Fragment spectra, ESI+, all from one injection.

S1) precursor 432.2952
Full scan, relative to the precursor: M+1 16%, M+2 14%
59.0612 4
60.0816 31
71.0862 4
74.0971 36
85.1019 9 C6H13+
88.1127 100
97.0653 4 C6H9O+
102.1282 97
Assignment: Best ion formula, uncertain: C22H42NO7+. Confidence 0.50. tR 27.5 min. CE 30.

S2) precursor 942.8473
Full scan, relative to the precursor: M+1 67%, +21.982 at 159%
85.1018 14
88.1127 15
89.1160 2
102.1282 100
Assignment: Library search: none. No formula scored well. Fragments with one fitting formula: 102.1282 C6H16N+, 88.1127 C5H14N+, 85.1018 C6H13+. tR 27.5 min. CE 30.

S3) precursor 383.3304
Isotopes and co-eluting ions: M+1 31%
57.0707 1 C4H9+
69.0706 1 C5H9+
81.0705 14 C6H9+
83.0861 1 C6H11+
95.0860 2 C7H11+
102.1281 1
107.0495 2 C7H7O+
107.0858 1 C8H11+
109.1015 1 C8H13+
123.1171 1 C9H15+
135.1169 2 C10H15+
149.1325 1 C11H17+
157.1011 2 C12H13+
159.1169 1 C12H15+
177.1639 1 C13H21+
247.2418 2 C18H31+ (C9H12O lost)
365.3207 2 C27H41+ (H2O lost)
383.3307 100 precursor
Assignment: Tentatively 3,5-cholestadien-7-one, CC(C)CCCC(C)C1CCC2C3C(=O)C=C4C=CCCC4(C)C3CCC12C or a related isomer (C27H42O, [M+H]+). Likely class: Steroids and steroid derivatives. Confidence 0.50. tR 27.5 min. CE 30.
Candidates, with the chance of each: 3,5-cholestadien-7-one, CC(C)CCCC(C)C1CCC2C3C(=O)C=C4C=CCCC4(C)C3CCC12C as [M+H]+, p=31%; CC(C)CCCC(C)C1CCC2C3=CC=C4CC(=O)CCC4(C)C3CCC21C as [M+H]+, p=13%; 7-Oxocholesterol, CC(C)CCCC(C)C1CCC2C3C(=O)C=C4CC(O)CCC4(C)C3CCC12C as [M+H-H2O]+, p=4%; CC(C)CCCC(C)C1CCC2C3C(C=O)=C4C=CCCC4(C)C3CCC12C as [M+H]+, p=4%; none of these, p=48%

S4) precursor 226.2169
58.0660 4 C3H8N+ (C11H20O lost)
69.0706 3 C5H9+ (C9H19NO lost)
72.0815 26 C4H10N+ (C10H18O lost)
81.0705 2 C6H9+ (C8H19NO lost)
83.0861 3 C6H11+ (C8H17NO lost)
86.0970 49 C5H12N+ (C9H16O lost)
97.1016 2
98.0969 3 C6H12N+ (C8H16O lost)
100.1125 19 C6H14N+ (C8H14O lost)
112.1124 6 C7H14N+ (C7H14O lost)
122.0966 6 C8H12N+ (C6H16O lost)
123.1171 5 C9H15+ (C5H13NO lost)
126.1279 9 C8H16N+ (C6H12O lost)
127.1231 7
139.1231 3
141.1275 5 C9H17O+ (C5H11N lost)
155.1544 3
168.1747 2 C11H22N+ (C3H6O lost)
169.1699 21
184.1698 3 C11H22NO+ (C3H6 lost)
208.1889 2
226.2164 100 precursor
Assignment: Likely formula C14H27NO ([M+H]+, ion C14H28NO+). Confidence 0.73. tR 27.5 min. CE 30.

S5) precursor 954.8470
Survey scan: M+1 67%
74.0971 6
85.1018 16 C6H13+
88.1126 4
102.1281 100
Assignment: Best ion formula, uncertain: C61H112NO6+. Confidence 0.77. tR 27.6 min. CE 30.

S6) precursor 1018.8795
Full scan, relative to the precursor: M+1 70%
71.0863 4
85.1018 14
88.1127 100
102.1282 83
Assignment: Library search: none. No formula scored well. Fragments with one fitting formula: 102.1282 C6H16N+, 88.1127 C5H14N+, 85.1018 C6H13+. tR 27.6 min. CE 30.

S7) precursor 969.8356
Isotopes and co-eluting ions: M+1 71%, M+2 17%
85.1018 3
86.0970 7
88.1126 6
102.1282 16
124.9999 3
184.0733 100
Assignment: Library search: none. No formula scored well. Fragments with one fitting formula: 102.1282 C6H16N+, 88.1126 C5H14N+, 86.0970 C5H12N+. tR 27.6 min. CE 30.

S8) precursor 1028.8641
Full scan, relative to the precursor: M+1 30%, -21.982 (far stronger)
74.0971 100 C4H12N+
88.1127 3
102.1281 11 C6H16N+
184.0736 5 C10H11NNaO+
Assignment: Best ion formula, uncertain: C65H115NNaO6+. This ion alone may not settle the call. Confidence 0.76. tR 27.6 min. CE 30.

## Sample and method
Organism or sample type: Homo sapiens
Instrument: Thermo Q Exactive Orbitrap
Preparation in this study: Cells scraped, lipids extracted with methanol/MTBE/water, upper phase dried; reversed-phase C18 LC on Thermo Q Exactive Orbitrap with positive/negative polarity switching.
Sample metadata: material: pancreatic cancer cells; strain: MiaPaCa-2; extract: methanol/MTBE/water lipid extraction (upper MTBE phase); chromatography: Reversed phase; Cadenza CD-C18 HPLC column (3.0 μm) 2.0 mm i.d. x 150 mm length (Imtakt, CD025)
Study: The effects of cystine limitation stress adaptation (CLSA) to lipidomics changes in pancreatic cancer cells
